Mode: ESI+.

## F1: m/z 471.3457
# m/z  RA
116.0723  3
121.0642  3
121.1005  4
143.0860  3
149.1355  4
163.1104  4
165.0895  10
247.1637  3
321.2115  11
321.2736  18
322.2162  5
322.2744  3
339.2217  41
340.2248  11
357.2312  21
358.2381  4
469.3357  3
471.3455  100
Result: The ion is C28H48NaO4+. This ion alone may not settle the call. Eluted at 8.6 min.

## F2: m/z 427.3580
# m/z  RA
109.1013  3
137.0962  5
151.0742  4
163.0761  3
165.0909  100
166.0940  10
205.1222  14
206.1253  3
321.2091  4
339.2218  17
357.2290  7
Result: Ion C29H47O2+, likely [M+H]+ of C29H46O2; structure open. Confidence 0.73. Eluted at 8.6 min.
Ranked candidates for C29H46O2 [M+H]+: CC(C)=CCCC(C)=CCCC(C)CCCC1(C)CCc2c(C)c(O)c(C)c(C)c2O1: 0.30 | CC(C)=CCCC(C)=CCCC(C)=CCCC(C)CCc1c(C)c(O)c(C)c(C)c1O: 0.08 | something else: 0.62
Peak formulas, by exact mass: m/z 205.1222 C13H17O2+ | m/z 165.0909 C10H13O2+ | m/z 137.0962 C9H13O+

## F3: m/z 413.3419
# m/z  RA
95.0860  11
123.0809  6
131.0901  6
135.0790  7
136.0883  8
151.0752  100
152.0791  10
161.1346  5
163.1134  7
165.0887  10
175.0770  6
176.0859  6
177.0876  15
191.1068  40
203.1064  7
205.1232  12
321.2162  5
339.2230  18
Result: Ion C28H45O2+, likely [M+H]+ of C28H44O2; structure open. Likely class: Prenol lipids. Confidence 0.78. Eluted at 8.7 min.
Ranked candidates for C28H44O2 [M+H]+: CC(C)=CCCC(C)CCCC(C)=CCCC1(C)CCc2cc(O)c(C)c(C)c2O1: 0.22 | CC(=CCCC1(C)CCc2c(C)c(O)cc(C)c2O1)CCC=C(C)CCCC(C)C: 0.05 | CC(=CCCC1(C)CCc2cc(O)c(C)c(C)c2O1)CCC=C(C)CCCC(C)C (in silico): 0.03 | something else: 0.70
Peak formulas, by exact mass: m/z 205.1232 C13H17O2+ | m/z 203.1064 C13H15O2+ | m/z 191.1068 C12H15O2+ | m/z 151.0752 C9H11O2+ | m/z 123.0809 C8H11O+ | m/z 95.0860 C7H11+

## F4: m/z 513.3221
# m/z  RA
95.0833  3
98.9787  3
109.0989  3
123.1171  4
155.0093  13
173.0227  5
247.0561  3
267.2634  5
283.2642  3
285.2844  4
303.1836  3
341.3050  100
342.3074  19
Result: Tentatively the lipid LPG 18:0 (C24H49O9P, [M+H]+). A better scan would help confirm this. Confidence 0.60. Eluted at 8.7 min.
Peak formulas, by exact mass: m/z 341.3050 C21H41O3+

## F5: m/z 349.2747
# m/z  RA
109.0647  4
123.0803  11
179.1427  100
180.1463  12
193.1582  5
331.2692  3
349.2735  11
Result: Ion C22H37O3+, likely [M+H]+ of C22H36O3; structure open. A better scan would help confirm this. Confidence 0.77. Eluted at 8.7 min.
Ranked candidates for C22H36O3 [M+H]+: CCCC=Cc1oc(CCCCCCCCCCC(=O)O)c(C)c1C: 0.30 | something else: 0.70
Peak formulas, by exact mass: m/z 349.2735 precursor | m/z 193.1582 C13H21O+ | m/z 179.1427 C12H19O+ | m/z 123.0803 C8H11O+

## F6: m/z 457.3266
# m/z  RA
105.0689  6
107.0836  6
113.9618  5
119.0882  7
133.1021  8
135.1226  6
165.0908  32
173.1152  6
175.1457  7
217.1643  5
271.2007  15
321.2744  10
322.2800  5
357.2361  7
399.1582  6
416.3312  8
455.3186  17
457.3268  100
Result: By mass alone: 133.1021 C10H13+, 105.0689 C8H9+. No confident formula. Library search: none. Eluted at 8.7 min.

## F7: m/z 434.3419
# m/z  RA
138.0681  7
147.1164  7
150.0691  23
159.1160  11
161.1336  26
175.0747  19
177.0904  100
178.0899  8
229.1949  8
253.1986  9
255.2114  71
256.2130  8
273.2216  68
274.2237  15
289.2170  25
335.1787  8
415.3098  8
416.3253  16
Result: By mass alone: 159.1160 C12H15+, 147.1164 C11H15+. No confident formula. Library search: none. Eluted at 8.8 min.

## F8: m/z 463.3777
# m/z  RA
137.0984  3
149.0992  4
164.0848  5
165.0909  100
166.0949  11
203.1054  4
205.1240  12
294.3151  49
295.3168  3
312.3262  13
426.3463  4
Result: Ion formula probably C29H51O4+. This ion alone may not settle the call. Confidence 0.55. Eluted at 8.9 min.
Peak formulas, by exact mass: m/z 165.0909 C10H13O2+

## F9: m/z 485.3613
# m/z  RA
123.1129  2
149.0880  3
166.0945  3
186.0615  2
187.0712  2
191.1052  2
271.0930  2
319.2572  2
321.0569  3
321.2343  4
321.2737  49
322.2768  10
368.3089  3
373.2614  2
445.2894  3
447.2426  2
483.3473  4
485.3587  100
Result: The ion is C29H50NaO4+. This ion alone may not settle the call. Eluted at 8.9 min.

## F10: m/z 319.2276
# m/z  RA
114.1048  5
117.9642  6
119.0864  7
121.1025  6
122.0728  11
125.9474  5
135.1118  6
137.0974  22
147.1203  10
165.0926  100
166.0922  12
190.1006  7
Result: Ion formula probably C20H31O3+. A better scan would help confirm this. Eluted at 8.9 min.

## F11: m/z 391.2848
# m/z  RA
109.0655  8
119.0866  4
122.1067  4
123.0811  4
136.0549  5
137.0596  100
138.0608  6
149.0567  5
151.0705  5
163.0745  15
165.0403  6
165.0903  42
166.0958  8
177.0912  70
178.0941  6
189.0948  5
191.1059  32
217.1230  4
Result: Ion C24H39O4+, likely [M+H]+ of C24H38O4; structure open. Confidence 0.79. Eluted at 8.9 min.
Peak formulas, by exact mass: m/z 217.1230 C14H17O2+ | m/z 191.1059 C12H15O2+ | m/z 177.0912 C11H13O2+ | m/z 165.0903 C10H13O2+ | m/z 163.0745 C10H11O2+ | m/z 137.0596 C8H9O2+ | m/z 123.0811 C8H11O+ | m/z 109.0655 C7H9O+

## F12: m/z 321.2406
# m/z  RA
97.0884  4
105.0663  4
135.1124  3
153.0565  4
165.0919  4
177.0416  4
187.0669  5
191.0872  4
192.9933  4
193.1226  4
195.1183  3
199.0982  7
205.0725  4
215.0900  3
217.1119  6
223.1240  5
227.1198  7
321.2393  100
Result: Ion formula probably C18H34NaO3+. A better scan would help confirm this. Eluted at 9.0 min.

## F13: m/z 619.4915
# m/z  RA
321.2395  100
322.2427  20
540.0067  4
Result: Ion formula probably C36H68NaO6+. Confidence 0.82. Eluted at 9.0 min.
Peak formulas, by exact mass: m/z 321.2395 C18H34NaO3+

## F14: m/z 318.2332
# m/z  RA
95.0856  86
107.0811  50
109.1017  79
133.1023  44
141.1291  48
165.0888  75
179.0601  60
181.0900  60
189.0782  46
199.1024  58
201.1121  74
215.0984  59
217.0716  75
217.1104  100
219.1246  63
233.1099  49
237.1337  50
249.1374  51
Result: By mass alone: 109.1017 C8H13+, 107.0811 C3H11N2O2+, 95.0856 C7H11+. No confident formula. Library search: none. Eluted at 9.1 min.

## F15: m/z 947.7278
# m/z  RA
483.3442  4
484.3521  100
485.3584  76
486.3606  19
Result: Ion formula probably C58H100NaO8+. This ion alone may not settle the call. Confidence 0.57. Eluted at 9.1 min.
Peak formulas, by exact mass: m/z 485.3584 C29H50NaO4+

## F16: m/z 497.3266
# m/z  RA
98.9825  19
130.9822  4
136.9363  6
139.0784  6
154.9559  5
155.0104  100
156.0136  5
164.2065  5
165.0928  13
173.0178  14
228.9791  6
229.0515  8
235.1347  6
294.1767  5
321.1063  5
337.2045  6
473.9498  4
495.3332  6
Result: Ion C24H50O8P+, likely [M+H]+ of C24H49O8P; structure open. Likely class: Glycerophospholipids. A better scan would help confirm this. Confidence 0.82. Eluted at 9.2 min.
Peak formulas, by exact mass: m/z 155.0104 C3H8O5P+

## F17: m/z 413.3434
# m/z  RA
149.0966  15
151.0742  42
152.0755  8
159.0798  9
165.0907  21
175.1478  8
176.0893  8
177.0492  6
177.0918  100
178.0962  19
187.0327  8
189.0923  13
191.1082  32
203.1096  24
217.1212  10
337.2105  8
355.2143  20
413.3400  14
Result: Ion formula probably C28H45O2+. A better scan would help confirm this. Eluted at 9.2 min.

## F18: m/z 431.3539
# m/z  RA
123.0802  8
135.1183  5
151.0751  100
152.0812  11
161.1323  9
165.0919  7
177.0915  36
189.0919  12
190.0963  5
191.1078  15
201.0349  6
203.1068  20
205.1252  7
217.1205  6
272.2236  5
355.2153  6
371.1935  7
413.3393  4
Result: Ion formula probably C28H47O3+. Confidence 0.59. Eluted at 9.2 min.
Peak formulas, by exact mass: m/z 413.3393 C28H45O2+ loss of H2O | m/z 203.1068 C13H15O2+ | m/z 189.0919 C12H13O2+ | m/z 177.0915 C11H13O2+ | m/z 165.0919 C10H13O2+ | m/z 161.1323 C12H17+ | m/z 151.0751 C9H11O2+ | m/z 123.0802 C8H11O+

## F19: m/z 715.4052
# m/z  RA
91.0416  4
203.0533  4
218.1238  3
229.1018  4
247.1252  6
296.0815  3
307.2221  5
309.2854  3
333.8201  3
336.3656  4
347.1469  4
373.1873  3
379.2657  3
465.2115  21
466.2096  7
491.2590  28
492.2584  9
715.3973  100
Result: No confident formula. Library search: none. Eluted at 9.3 min.

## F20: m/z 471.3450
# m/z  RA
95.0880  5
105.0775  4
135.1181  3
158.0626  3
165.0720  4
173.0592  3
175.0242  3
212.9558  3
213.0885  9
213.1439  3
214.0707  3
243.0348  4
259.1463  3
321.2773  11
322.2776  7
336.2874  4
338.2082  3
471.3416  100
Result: Ion formula probably C28H48NaO4+. A better scan would help confirm this. Eluted at 9.4 min.

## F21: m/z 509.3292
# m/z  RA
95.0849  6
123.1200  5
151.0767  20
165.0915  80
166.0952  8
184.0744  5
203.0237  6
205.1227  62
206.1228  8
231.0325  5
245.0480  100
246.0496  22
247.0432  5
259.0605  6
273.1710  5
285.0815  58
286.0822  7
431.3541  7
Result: Ion C29H49O5S+, likely [M+H]+ of C29H48O5S; structure open. Confidence 0.84. Eluted at 9.4 min.
Ranked candidates for C29H48O5S [M+H]+: Cc1c(C)c2c(c(C)c1OS(=O)(=O)O)CCC(C)(C=CCC(C)CCCC(C)CCCC(C)C)O2 (in silico): 0.10 | something else: 0.90
Peak formulas, by exact mass: m/z 431.3541 C28H47O3+ loss of CH2O2S | m/z 273.1710 C14H25O5+ | m/z 247.0432 C13H11O3S+ | m/z 245.0480 C10H13O5S+ | m/z 231.0325 C9H11O5S+ | m/z 205.1227 C13H17O2+ | m/z 165.0915 C10H13O2+ | m/z 95.0849 C7H11+

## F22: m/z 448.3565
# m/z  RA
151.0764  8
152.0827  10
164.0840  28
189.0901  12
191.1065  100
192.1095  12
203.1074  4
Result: Ranked ion formulas (unconfirmed): C24H51NO4P+, score 0.56; C26H46N3O3+, score 0.14. If right, neutral C24H50NO4P, [M+H]+. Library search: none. Eluted at 9.4 min.

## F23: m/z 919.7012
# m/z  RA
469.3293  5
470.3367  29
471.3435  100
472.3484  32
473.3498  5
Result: Ion formula probably C56H96NaO8+. Confidence 0.79. Eluted at 9.4 min.
Peak formulas, by exact mass: m/z 471.3435 C28H48NaO4+

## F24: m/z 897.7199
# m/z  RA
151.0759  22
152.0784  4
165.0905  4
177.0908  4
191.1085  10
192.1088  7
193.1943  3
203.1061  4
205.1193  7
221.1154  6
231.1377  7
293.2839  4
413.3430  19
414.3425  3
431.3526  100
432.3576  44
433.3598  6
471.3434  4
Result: Ion formula probably C56H97O8+. Confidence 0.61. Eluted at 9.4 min.
Peak formulas, by exact mass: m/z 431.3526 C28H47O3+ | m/z 413.3430 C28H45O2+ | m/z 231.1377 C15H19O2+ | m/z 165.0905 C10H13O2+ | m/z 151.0759 C9H11O2+

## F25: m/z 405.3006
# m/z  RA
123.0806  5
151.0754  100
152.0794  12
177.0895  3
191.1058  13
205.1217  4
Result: Likely 11'-Carboxy-gamma-chromanol, Cc1c(O)cc2c(c1C)OC(C)(CCCC(C)CCCC(C)CCC(=O)O)CC2 or a close isomer (C25H40O4, [M+H]+). Likely class: Prenol lipids. Confidence 0.70. Eluted at 9.6 min.
Ranked candidates for C25H40O4 [M+H]+: 11'-Carboxy-gamma-chromanol, Cc1c(O)cc2c(c1C)OC(C)(CCCC(C)CCCC(C)CCC(=O)O)CC2: 0.70 | something else: 0.30
Peak formulas, by exact mass: m/z 191.1058 C12H15O2+ | m/z 151.0754 C9H11O2+ | m/z 123.0806 C8H11O+

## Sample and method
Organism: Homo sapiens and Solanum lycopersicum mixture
Acquired on: maXis
Serum percent: 0
Extract: 70/30 methanol/water, SPE Oasis HLB
Material: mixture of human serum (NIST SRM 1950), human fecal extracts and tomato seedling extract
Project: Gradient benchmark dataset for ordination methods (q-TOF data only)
